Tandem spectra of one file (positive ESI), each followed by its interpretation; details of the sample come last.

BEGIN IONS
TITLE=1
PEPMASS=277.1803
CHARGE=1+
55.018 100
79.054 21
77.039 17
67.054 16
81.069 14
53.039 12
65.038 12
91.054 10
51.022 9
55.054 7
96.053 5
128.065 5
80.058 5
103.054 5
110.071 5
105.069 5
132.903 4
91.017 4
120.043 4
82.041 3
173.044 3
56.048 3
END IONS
Likely formula C17H24O3 ([M+H]+, ion C17H25O3+). Confidence 0.75. It comes off at 1.7 min.
Assigned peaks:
51.022 C4H3+
53.039 C4H5+
55.018 C3H3O+
55.054 C4H7+
65.038 C5H5+
67.054 C5H7+
77.039 C6H5+
79.054 C6H7+
81.069 C6H9+
91.054 C7H7+
103.054 C8H7+

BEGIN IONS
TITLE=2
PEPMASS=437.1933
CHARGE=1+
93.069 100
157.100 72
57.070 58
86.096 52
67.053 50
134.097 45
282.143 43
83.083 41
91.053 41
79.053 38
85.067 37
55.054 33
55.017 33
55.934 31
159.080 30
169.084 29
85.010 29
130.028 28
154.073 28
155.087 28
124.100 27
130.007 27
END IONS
Small ions: 91.053 C7H7+, 86.096 C5H12N+, 79.053 C6H7+, 67.053 C5H7+, 57.070 C4H9+, 55.054 C4H7+, 55.017 C3H3O+. Commonly read as 91.053 (benzyl or tropylium), 86.096 (leucine or isoleucine immonium), though other structures fit. Formula: undetermined. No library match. It comes off at 1.4 min.

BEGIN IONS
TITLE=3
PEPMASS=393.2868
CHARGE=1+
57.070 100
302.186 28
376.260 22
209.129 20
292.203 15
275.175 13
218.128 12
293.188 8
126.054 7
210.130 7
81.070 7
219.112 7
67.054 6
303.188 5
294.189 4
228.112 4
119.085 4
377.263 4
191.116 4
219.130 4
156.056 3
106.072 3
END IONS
[M+NH4]+ of C21H33N3O3; best candidate, uncertain: CC(C)(C)C(=O)Nc1cc(NC(=O)C(C)(C)C)cc(NC(=O)C(C)(C)C)c1. Confidence 0.69. It comes off at 1.4 min.
Candidates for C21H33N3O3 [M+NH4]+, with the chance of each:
CC(C)(C)C(=O)Nc1cc(NC(=O)C(C)(C)C)cc(NC(=O)C(C)(C)C)c1, p=0.69
CC(C)(C)C(=O)Nc1cccc(NC(=O)C(C)(C)C)c1NC(=O)C(C)(C)C, p=0.04
not listed, p=0.27
Assigned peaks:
57.070 C4H9+
67.054 C5H7+
81.070 C6H9+
119.085 C9H11+
126.054 C6H8NO2+
209.129 C11H17N2O2+
218.128 C12H16N3O+
219.112 C12H15N2O2+
275.175 C16H23N2O2+
292.203 C16H26N3O2+
302.186 C19H26O3+•
376.260 C21H34N3O3+ (NH3 lost)

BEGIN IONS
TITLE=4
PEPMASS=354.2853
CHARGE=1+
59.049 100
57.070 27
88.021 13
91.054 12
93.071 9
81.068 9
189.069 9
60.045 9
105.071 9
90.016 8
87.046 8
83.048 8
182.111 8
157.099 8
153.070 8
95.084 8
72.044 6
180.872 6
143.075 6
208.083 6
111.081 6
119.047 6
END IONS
Likely formula C17H36O6 ([M+NH4]+, ion C17H40NO6+). Likely class: Organooxygen compounds. A better scan would help confirm this. Confidence 0.88. It comes off at 1.7 min.
Candidates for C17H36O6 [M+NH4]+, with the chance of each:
CCCCOCCOCCOCOCCOCCOCCCC, p=0.38
not listed, p=0.62
Assigned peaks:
57.070 C4H9+
59.049 C3H7O+
83.048 C5H7O+
91.054 C7H7+
105.071 C8H9+
111.081 C7H11O+

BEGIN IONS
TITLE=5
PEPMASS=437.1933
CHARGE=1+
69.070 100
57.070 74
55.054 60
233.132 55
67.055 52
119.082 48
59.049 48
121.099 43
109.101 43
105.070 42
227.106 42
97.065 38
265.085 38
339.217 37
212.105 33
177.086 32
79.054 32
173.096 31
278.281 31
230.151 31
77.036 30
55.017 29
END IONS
Best ion formula, uncertain: C24H30NaO6+. Confidence 0.57. It comes off at 1.6 min.
Assigned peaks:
55.017 C3H3O+
55.054 C4H7+
57.070 C4H9+
59.049 C3H7O+
67.055 C5H7+
69.070 C5H9+
79.054 C6H7+
97.065 C6H9O+
105.070 C8H9+
109.101 C8H13+
173.096 C12H13O+
212.105 C11H16O4+•
227.106 C15H15O2+
233.132 C18H17+
265.085 C17H13O3+

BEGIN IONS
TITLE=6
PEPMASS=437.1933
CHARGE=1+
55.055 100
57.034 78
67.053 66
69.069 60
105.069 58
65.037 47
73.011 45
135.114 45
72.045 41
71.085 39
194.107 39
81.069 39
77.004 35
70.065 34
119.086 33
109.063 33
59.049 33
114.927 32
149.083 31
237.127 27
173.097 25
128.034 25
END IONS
Small ions: 128.034 C5H6NO3+, 119.086 C9H11+, 105.069 C8H9+, 81.069 C6H9+, 72.045 C3H6NO+, 71.085 C5H11+, 70.065 C4H8N+, 69.069 C5H9+, 67.053 C5H7+, 59.049 C3H7O+, 57.034 C3H5O+, 55.055 C4H7+. Commonly read as 70.065 (proline immonium), though other structures fit. Formula: undetermined. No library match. It comes off at 1.3 min.

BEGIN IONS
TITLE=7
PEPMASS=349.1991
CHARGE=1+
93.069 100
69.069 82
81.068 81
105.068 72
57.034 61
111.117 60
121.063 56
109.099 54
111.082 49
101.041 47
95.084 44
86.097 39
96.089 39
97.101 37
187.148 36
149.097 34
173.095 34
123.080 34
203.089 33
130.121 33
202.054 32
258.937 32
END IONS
Small ions: 149.097 C10H13O+, 111.117 C8H15+, 97.101 C7H13+, 86.097 C5H12N+, 69.069 C5H9+, 57.034 C3H5O+. Commonly read as 86.097 (leucine or isoleucine immonium), though other structures fit. Formula: undetermined. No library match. It comes off at 1.7 min.

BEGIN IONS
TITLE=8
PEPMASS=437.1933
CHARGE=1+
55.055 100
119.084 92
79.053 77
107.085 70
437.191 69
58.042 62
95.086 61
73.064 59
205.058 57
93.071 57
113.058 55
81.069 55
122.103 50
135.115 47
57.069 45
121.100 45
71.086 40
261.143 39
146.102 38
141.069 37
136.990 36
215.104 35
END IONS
Ion formula C24H30NaO6+; adduct and structure open. It comes off at 1.3 min.

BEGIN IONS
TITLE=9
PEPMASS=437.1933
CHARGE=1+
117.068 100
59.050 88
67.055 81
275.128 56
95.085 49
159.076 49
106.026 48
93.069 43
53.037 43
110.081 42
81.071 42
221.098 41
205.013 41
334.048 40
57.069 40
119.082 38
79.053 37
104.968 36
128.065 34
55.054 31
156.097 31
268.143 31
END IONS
Best ion formula, uncertain: C24H30NaO6+. It comes off at 1.8 min.

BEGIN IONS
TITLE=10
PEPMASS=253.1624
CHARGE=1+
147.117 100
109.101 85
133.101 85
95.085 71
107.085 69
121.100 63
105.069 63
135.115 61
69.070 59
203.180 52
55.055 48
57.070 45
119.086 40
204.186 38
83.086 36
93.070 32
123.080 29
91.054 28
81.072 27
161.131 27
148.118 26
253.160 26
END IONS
Small ions: 147.117 C11H15+, 133.101 C10H13+, 121.100 C9H13+, 119.086 C9H11+, 109.101 C8H13+, 107.085 C8H11+, 105.069 C8H9+, 95.085 C7H11+, 93.070 C7H9+, 91.054 C7H7+, 83.086 C6H11+, 69.070 C5H9+, 57.070 C4H9+, 55.055 C4H7+. Commonly read as 91.054 (benzyl or tropylium), though other structures fit. Formula: undetermined. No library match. It comes off at 1.4 min.

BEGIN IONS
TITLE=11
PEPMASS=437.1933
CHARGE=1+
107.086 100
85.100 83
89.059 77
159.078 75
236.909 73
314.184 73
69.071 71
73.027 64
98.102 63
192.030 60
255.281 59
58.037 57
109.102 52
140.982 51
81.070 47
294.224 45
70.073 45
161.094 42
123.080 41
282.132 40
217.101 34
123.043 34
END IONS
Small ions: 123.080 C8H11O+, 109.102 C8H13+, 107.086 C8H11+, 89.059 C4H9O2+, 81.070 C6H9+. Commonly read as 89.059 (polyethylene glycol unit), though other structures fit. Formula: undetermined. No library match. It comes off at 1.8 min.

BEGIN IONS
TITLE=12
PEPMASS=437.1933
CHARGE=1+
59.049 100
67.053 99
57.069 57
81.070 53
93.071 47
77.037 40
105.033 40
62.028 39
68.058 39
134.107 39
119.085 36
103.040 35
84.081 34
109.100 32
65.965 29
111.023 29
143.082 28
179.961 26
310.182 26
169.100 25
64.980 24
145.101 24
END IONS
Small ions: 169.100 C13H13+, 145.101 C11H13+, 119.085 C9H11+, 109.100 C8H13+, 103.040 C4H7O3+, 93.071 C7H9+, 84.081 C5H10N+, 81.070 C6H9+, 59.049 C3H7O+. Commonly read as 84.081 (lysine or pipecolate immonium), though other structures fit. Formula: undetermined. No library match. It comes off at 1.6 min.

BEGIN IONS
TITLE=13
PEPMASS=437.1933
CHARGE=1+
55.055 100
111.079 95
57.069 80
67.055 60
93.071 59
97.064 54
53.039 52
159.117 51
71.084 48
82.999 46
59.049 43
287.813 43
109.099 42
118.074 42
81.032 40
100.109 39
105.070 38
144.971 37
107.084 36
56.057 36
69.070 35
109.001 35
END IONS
Small ions: 159.117 C12H15+, 105.070 C8H9+, 93.071 C7H9+, 69.070 C5H9+, 59.049 C3H7O+, 55.055 C4H7+, 53.039 C4H5+. Formula: undetermined. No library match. It comes off at 1.4 min.

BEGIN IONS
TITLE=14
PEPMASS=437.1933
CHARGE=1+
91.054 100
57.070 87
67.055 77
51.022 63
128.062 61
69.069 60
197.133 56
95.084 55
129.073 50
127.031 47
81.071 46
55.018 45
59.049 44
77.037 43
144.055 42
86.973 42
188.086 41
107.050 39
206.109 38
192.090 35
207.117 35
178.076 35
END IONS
[M+Na]+ of C24H30O6; best candidate, uncertain: Eplerenone, COC(=O)C1CC2=CC(=O)CCC2(C)C23OC2CC2(C)C(CCC24CCC(=O)O4)C13. A better scan would help confirm this. Confidence 0.58. It comes off at 1.6 min.
Candidates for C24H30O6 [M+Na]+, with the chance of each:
Eplerenone, COC(=O)C1CC2=CC(=O)CCC2(C)C23OC2CC2(C)C(CCC24CCC(=O)O4)C13, p=0.63
not listed, p=0.37
Assigned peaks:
51.022 C4H3+
55.018 C3H3O+
57.070 C4H9+
59.049 C3H7O+
67.055 C5H7+
69.069 C5H9+
81.071 C6H9+
91.054 C7H7+
128.062 C10H8+•
144.055 C8H9NaO+•
197.133 C15H17+
206.109 C16H14+•
207.117 C16H15+

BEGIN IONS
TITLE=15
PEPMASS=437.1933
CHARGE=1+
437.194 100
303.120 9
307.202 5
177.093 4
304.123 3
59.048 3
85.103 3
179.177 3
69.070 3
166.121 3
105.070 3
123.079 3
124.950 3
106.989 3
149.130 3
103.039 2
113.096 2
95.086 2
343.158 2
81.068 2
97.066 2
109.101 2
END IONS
Best ion formula, uncertain: C24H30NaO6+. Confidence 0.81. It comes off at 1.8 min.
Assigned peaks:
59.048 C3H7O+
69.070 C5H9+
95.086 C7H11+
103.039 C4H7O3+
105.070 C8H9+
109.101 C8H13+
113.096 C7H13O+
123.079 C6H12NaO+
303.120 C15H20NaO5+
307.202 C20H28NaO+
437.194 C24H30NaO6+ precursor

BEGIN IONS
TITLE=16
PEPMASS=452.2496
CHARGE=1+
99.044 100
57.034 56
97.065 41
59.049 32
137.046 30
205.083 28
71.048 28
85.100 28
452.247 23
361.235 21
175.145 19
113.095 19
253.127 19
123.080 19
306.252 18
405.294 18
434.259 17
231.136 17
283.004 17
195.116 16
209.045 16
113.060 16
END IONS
Small ions: 113.060 C6H9O2+, 59.049 C3H7O+, 57.034 C3H5O+. Formula: undetermined. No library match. It comes off at 1.4 min.

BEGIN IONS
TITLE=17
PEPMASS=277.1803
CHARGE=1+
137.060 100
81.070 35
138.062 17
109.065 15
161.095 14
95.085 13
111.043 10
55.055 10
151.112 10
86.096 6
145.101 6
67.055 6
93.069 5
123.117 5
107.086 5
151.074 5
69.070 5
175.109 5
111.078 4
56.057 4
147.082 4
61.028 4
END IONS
Likely formula C17H24O3 ([M+H]+, ion C17H25O3+). Confidence 0.87. It comes off at 1.7 min.
Candidates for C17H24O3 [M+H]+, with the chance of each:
shogaol, CCCCCC=CC(=O)CCc1ccc(O)c(OC)c1, p=0.41
not listed, p=0.59
Assigned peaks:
55.055 C4H7+
61.028 C2H5O2+
67.055 C5H7+
69.070 C5H9+
81.070 C6H9+
93.069 C7H9+
95.085 C7H11+
107.086 C8H11+
109.065 C7H9O+
111.043 C6H7O2+
123.117 C9H15+
137.060 C8H9O2+
145.101 C11H13+
151.112 C10H15O+
161.095 C11H13O+

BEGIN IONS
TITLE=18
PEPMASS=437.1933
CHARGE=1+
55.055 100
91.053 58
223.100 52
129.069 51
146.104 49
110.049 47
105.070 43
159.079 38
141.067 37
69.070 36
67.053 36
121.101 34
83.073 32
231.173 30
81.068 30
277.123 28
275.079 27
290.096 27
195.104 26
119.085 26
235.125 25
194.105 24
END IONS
Best ion formula, uncertain: C24H30NaO6+. Confidence 0.89. It comes off at 1.8 min.
Assigned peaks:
55.055 C4H7+
69.070 C5H9+
91.053 C7H7+
105.070 C8H9+
119.085 C9H11+
121.101 C9H13+
129.069 C10H9+
159.079 C9H12NaO+
231.173 C14H24NaO+
277.123 C19H17O2+

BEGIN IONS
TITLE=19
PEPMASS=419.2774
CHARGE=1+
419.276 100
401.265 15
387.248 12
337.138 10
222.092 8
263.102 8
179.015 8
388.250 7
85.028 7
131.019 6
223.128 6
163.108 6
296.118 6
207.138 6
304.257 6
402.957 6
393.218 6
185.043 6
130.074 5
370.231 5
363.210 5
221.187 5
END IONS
Losses from the precursor: H2O to 401.265. Small ions: 85.028 C4H5O2+. Formula: undetermined. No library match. It comes off at 1.8 min.

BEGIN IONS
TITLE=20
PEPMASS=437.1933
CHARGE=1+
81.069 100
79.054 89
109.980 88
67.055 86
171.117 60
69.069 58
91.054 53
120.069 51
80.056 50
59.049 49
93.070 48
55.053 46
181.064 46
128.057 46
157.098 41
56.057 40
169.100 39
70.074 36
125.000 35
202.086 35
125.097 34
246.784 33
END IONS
Best ion formula, uncertain: C24H30NaO6+. Confidence 0.57. It comes off at 1.5 min.
Assigned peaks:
55.053 C4H7+
59.049 C3H7O+
67.055 C5H7+
69.069 C5H9+
79.054 C6H7+
81.069 C6H9+
91.054 C7H7+
93.070 C7H9+
125.097 C8H13O+
171.117 C13H15+

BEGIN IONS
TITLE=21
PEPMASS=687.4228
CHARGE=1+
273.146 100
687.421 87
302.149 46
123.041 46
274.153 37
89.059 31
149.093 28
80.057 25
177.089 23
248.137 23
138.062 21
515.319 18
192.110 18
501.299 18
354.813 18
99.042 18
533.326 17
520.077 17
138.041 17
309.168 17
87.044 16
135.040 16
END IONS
Small ions: 89.059 C4H9O2+, 87.044 C4H7O2+. Commonly read as 89.059 (polyethylene glycol unit), though other structures fit. Formula: undetermined. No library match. It comes off at 1.5 min.

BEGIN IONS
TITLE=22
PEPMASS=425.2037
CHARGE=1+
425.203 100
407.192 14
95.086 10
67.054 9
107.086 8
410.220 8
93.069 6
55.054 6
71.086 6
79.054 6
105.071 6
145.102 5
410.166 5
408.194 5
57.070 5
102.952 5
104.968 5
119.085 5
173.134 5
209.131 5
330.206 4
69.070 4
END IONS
Losses from the precursor: H2O to 407.192. Small ions: 145.102 C11H13+, 119.085 C9H11+, 107.086 C8H11+, 105.071 C8H9+, 95.086 C7H11+, 79.054 C6H7+, 71.086 C5H11+, 69.070 C5H9+, 67.054 C5H7+, 57.070 C4H9+, 55.054 C4H7+. Formula: undetermined. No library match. It comes off at 1.5 min.

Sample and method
Organism: Tunicata
MS platform: 6545 Q-TOF LC/MS
Preparation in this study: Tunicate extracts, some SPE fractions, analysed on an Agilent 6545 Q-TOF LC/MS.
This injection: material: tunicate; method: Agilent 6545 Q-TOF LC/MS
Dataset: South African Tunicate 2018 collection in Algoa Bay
